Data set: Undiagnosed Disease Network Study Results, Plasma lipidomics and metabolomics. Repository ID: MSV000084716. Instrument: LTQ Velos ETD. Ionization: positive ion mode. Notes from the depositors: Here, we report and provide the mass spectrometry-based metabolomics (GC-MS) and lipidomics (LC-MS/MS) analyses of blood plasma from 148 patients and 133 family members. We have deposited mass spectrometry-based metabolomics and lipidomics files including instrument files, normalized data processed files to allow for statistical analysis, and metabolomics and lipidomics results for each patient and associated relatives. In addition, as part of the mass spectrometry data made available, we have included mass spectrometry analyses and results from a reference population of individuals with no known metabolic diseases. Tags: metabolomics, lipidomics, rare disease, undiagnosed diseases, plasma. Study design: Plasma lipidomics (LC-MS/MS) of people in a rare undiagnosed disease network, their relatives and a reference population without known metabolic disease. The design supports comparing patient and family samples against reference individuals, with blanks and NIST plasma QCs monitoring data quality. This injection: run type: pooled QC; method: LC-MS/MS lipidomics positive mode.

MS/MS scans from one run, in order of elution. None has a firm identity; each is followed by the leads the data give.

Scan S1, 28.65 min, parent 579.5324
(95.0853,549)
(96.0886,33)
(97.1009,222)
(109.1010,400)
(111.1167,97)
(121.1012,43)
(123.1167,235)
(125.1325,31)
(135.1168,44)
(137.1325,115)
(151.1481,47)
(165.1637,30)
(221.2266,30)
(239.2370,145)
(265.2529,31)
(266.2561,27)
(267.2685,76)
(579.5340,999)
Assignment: Tentative composition C37H71O4+.
Assigned peaks: 95.0853 C7H11+; 97.1009 C7H13+; 109.1010 C8H13+; 111.1167 C8H15+; 121.1012 C9H13+; 123.1167 C9H15+; 125.1325 C9H17+; 135.1168 C10H15+; 137.1325 C10H17+; 151.1481 C11H19+; 165.1637 C12H21+; 221.2266 C16H29+; 239.2370 C16H31O+; 265.2529 C18H33O+; 267.2685 C18H35O+; 579.5340 precursor

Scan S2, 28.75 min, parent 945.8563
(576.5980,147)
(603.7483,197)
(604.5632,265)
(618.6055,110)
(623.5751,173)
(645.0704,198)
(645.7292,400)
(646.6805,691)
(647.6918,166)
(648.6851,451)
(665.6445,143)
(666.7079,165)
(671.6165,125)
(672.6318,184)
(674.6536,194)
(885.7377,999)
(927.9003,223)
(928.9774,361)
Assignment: Tentative composition C59H113N2O6+. This ion alone may not settle the call.

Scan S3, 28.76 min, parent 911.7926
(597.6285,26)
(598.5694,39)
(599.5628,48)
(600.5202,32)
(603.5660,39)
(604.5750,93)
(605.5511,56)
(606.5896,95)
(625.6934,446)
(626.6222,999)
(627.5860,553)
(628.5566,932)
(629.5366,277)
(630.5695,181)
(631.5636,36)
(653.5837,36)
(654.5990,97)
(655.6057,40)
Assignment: The ion is C57H106NaO6+. What was isolated is the M+2 isotope of that ion.

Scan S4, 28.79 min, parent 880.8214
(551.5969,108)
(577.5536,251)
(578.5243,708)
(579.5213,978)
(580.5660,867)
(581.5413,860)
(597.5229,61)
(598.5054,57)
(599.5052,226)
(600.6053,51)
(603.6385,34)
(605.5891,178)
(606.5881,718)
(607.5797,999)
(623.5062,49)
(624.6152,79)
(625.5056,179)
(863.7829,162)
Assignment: The ion is C55H108NO6+. What was isolated is the M+2 isotope of that ion.

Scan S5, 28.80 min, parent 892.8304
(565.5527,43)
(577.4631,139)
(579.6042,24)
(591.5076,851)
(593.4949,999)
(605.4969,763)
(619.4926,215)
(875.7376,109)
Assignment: Tentative composition C56H110NO6+. This scan alone may not settle the call. Much of the strong signal is not assigned to this ion.

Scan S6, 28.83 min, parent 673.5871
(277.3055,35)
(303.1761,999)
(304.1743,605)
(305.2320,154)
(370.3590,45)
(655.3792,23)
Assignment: The ion is C45H78NaO2+. This scan alone may not settle the call.

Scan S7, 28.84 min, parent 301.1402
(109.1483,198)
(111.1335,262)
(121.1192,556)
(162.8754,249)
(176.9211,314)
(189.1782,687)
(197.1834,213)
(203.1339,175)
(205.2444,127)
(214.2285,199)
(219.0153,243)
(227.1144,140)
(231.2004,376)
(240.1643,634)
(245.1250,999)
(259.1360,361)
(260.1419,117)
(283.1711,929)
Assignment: Tentative composition C16H22NaO4+. This scan alone may not settle the call. Much of the strong signal is not assigned to this ion.

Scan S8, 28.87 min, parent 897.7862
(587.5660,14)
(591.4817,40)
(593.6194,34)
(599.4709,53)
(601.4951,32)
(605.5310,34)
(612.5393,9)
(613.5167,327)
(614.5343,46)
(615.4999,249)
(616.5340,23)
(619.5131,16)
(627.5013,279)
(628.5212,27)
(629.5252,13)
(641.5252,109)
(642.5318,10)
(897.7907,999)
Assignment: Tentative composition C56H106NaO6+. This scan alone may not settle the call.

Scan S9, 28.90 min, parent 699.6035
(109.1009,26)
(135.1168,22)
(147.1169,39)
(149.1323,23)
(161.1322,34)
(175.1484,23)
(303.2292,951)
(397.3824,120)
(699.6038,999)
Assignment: Likely SE 29:1/18:2, CCCCCC=CCC=CCCCCCCCC(=O)OC1CCC2(C)C(=CCC3C2CCC2(C)C(C(C)CCC(CC)C(C)C)CCC32)C1 or a close isomer (C47H80O2, [M+Na]+). Class: Steroids and steroid derivatives.
Assigned peaks: 147.1169 C11H15+; 303.2292 C18H32NaO2+; 397.3824 C29H49+; 699.6038 precursor
Ranked candidates for C47H80O2 [M+Na]+: SE 29:1/18:2, CCCCCC=CCC=CCCCCCCCC(=O)OC1CCC2(C)C(=CCC3C2CCC2(C)C(C(C)CCC(CC)C(C)C)CCC32)C1: 80%; none of these: 20%

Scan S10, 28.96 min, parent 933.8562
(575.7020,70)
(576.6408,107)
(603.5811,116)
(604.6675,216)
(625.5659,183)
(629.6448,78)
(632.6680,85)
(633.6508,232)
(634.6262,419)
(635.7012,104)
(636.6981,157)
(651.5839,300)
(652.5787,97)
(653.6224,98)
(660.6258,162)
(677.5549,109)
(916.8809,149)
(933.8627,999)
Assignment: Tentative composition C58H113N2O6+. This scan alone may not settle the call.

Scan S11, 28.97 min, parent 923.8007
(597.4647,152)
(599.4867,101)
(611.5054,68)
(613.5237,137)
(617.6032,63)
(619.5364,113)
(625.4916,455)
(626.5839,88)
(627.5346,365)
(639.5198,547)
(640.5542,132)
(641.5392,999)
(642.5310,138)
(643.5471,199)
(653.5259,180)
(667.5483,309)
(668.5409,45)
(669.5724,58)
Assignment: Tentative composition C58H108NaO6+. This ion alone may not settle the call.

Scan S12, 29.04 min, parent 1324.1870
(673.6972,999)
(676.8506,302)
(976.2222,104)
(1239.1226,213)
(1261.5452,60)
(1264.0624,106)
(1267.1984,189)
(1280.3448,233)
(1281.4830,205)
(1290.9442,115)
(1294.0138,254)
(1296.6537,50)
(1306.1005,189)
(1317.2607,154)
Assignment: The ion is C90H156NaO4+. This ion alone may not settle the call.

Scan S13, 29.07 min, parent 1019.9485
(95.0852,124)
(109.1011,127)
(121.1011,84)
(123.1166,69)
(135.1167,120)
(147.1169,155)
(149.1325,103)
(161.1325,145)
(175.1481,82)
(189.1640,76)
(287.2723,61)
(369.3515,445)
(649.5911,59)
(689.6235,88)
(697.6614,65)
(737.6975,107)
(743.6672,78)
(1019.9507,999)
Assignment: C72H123O2+; most likely C72H122O2 as [M+H]+. No structure assigned. This scan alone may not settle the call.
Assigned peaks: 95.0852 C7H11+; 109.1011 C8H13+; 121.1011 C9H13+; 123.1166 C9H15+; 135.1167 C10H15+; 147.1169 C11H15+; 149.1325 C11H17+; 161.1325 C12H17+; 175.1481 C13H19+; 189.1640 C14H21+; 287.2723 C21H35+; 369.3515 C27H45+; 649.5911 C45H77O2+; 689.6235 C48H81O2+; 697.6614 C51H85+; 737.6975 C54H89+; 743.6672 C52H87O2+; 1019.9507 precursor
Ranked candidates for C72H122O2 [M+H]+: CC(C)CCCC(C)C1CCC2C3CC=C4CC(CCCCCCCCC=CCCCCCCCC(=O)OC5CCC6(C)C(=CCC7C6CCC6(C)C(C(C)CCCC(C)C)CCC76)C5)CCC4(C)C3CCC12C: 25%; none of these: 75%

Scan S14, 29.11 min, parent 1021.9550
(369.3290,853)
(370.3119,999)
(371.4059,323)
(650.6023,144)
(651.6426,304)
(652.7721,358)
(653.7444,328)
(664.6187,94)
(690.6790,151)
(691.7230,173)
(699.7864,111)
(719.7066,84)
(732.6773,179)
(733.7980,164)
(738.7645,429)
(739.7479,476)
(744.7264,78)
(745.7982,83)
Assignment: Tentative composition C72H123O2+. What was isolated is the M+2 isotope of that ion.

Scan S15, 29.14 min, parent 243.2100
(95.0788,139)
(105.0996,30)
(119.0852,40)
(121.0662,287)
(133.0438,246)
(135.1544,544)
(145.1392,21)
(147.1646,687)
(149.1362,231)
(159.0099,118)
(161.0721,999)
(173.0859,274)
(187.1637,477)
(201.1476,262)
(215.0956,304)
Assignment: The ion is C18H27+. This scan alone may not settle the call. Much of the strong signal is not assigned to this ion.

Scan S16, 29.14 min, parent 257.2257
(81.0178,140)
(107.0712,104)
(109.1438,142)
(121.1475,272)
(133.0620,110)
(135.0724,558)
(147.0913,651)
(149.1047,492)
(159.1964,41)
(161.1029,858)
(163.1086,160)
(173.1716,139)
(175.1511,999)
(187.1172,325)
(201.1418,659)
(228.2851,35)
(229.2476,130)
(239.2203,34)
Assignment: The ion is C19H29+. This scan alone may not settle the call. Much of the strong signal is not assigned to this ion.

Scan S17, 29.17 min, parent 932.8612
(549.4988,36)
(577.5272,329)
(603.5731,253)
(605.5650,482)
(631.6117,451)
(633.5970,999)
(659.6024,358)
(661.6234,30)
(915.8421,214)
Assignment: The ion is C59H114NO6+.

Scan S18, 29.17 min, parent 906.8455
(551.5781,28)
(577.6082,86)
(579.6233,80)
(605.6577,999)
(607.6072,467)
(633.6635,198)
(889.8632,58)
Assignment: C57H112NO6+; most likely C57H108O6 as [M+NH4]+. No structure assigned. Class: Glycerolipids. This scan alone may not settle the call.
Assigned peaks: 605.6577 C42H85O+

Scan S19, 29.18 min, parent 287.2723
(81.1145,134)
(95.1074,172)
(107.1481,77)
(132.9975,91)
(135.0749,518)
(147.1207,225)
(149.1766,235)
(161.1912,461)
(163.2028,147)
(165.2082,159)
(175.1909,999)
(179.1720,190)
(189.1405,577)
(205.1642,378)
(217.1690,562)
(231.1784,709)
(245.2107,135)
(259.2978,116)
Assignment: The ion is C21H35+. This scan alone may not settle the call. Much of the strong signal is not assigned to this ion.

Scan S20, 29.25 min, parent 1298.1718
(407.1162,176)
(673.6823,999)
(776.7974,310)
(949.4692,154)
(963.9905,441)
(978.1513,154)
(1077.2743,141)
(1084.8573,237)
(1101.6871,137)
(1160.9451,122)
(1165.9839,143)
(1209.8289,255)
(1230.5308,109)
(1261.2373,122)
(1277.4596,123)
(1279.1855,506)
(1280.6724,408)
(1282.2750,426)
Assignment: Tentative composition C90H153O4+. This ion alone may not settle the call.

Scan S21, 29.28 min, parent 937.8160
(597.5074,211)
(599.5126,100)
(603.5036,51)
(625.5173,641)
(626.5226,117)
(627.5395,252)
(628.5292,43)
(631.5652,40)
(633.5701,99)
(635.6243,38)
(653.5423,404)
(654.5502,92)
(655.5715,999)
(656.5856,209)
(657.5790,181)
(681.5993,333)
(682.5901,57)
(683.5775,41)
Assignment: Tentative composition C59H110NaO6+. This scan alone may not settle the call.

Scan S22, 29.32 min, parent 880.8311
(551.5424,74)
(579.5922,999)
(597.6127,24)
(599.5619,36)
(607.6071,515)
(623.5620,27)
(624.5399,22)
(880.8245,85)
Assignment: Tentative composition C55H110NO6+.

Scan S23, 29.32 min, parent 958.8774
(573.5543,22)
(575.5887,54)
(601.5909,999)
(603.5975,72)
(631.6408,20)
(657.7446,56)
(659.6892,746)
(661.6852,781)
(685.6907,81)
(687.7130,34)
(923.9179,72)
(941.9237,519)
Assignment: C61H116NO6+; most likely C61H112O6 as [M+NH4]+. No structure assigned. Class: Glycerolipids.
Assigned peaks: 601.5909 C41H77O2+; 661.6852 C45H89O2+

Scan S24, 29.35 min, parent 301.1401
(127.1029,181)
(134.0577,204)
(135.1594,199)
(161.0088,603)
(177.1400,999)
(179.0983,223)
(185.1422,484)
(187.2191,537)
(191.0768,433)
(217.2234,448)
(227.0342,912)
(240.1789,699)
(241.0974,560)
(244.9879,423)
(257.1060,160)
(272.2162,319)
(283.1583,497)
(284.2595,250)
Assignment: Tentative composition C16H22NaO4+. This scan alone may not settle the call. Much of the strong signal is not assigned to this ion.

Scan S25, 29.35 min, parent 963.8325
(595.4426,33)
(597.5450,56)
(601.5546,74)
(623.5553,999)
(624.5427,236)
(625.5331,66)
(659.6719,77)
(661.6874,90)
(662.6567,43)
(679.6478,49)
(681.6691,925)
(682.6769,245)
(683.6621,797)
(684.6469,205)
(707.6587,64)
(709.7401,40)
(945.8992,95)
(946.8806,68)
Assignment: The ion is C61H112NaO6+. This scan alone may not settle the call.
